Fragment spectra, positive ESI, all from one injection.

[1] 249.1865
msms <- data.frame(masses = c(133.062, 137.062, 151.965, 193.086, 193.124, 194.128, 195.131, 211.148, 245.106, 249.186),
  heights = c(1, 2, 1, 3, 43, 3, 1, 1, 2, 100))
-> Ion formula C16H25O2+; adduct and structure open. This scan alone may not settle the call. RT = 4.8 min

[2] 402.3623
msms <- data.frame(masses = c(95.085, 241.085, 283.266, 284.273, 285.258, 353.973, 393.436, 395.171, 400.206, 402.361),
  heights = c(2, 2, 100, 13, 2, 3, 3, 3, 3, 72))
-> Tentative composition C23H48NO4+. This scan alone may not settle the call. RT = 4.9 min

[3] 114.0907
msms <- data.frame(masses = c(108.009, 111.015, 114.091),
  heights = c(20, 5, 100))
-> Ion formula C6H12NO+; adduct and structure open. This scan alone may not settle the call. RT = 9.2 min

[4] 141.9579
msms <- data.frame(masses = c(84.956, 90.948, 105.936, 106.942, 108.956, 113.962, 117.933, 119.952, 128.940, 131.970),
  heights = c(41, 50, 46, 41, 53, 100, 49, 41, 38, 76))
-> Mass differences fit CO to 113.962, 2 H2O to 105.936. RT = 11.4 min

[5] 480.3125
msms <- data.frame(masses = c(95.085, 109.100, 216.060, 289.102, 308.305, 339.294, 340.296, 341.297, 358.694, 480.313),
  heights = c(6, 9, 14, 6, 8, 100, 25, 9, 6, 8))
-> Tentative composition C23H47NO7P+. Some main peaks are unassigned, so the spectrum may be mixed. RT = 4.9 min

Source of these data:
Organism or sample type: Escherichia coli
Acquired on: maXis 4G
Material: culture supernatant
Extract: solid-phase extraction, methanol eluate
Medium: tryptic soy broth
Dataset: AMG Bloom Attack
Tags: bacteria, cultures, bloom
MassIVE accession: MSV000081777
